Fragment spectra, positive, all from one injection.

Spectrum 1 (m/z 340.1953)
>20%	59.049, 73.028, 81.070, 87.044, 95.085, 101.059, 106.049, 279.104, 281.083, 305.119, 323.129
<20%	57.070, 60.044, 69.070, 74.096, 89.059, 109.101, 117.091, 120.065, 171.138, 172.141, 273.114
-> Ion formula probably C14H30NO8+. Estimated probability 0.53. Elutes at 30.2 min.
Assigned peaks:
- m/z 57.070 C4H9+
- m/z 59.049 C3H7O+
- m/z 69.070 C5H9+
- m/z 73.028 C3H5O2+
- m/z 81.070 C6H9+
- m/z 87.044 C4H7O2+
- m/z 89.059 C4H9O2+
- m/z 95.085 C7H11+
- m/z 101.059 C5H9O2+
- m/z 109.101 C8H13+
- m/z 117.091 C6H13O2+
- m/z 171.138 C10H19O2+

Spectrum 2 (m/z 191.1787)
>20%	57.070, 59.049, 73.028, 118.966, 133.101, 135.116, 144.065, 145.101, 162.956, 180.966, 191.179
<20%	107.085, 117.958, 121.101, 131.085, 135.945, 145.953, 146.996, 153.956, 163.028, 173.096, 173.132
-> Ion formula probably C14H23+. The call may need more than this one scan. Much of the strong signal is not assigned to this ion. Elutes at 30.2 min.

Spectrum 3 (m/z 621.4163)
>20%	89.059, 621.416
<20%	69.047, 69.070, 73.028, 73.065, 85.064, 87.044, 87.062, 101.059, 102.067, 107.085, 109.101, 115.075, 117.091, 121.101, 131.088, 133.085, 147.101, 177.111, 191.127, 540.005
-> C30H62NaO11+; most likely C30H62O11 as [M+Na]+. No structure assigned. Another ion of the same compound would help confirm this. Estimated probability 0.82. Elutes at 30.2 min.
Assigned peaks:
- m/z 69.070 C5H9+
- m/z 73.028 C3H5O2+
- m/z 73.065 C4H9O+
- m/z 85.064 C5H9O+
- m/z 87.044 C4H7O2+
- m/z 89.059 C4H9O2+
- m/z 101.059 C5H9O2+
- m/z 107.085 C8H11+
- m/z 109.101 C8H13+
- m/z 115.075 C6H11O2+
- m/z 117.091 C6H13O2+
- m/z 121.101 C9H13+
- m/z 133.085 C6H13O3+
- m/z 147.101 C7H15O3+
- m/z 177.111 C8H17O4+
- m/z 191.127 C9H19O4+
- m/z 621.416 C30H62NaO11+ precursor

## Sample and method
Source: Archangium primigenium
Mass spectrometer: Orbitrap Fusion
Sample: method: Orbitrap Fusion
Project: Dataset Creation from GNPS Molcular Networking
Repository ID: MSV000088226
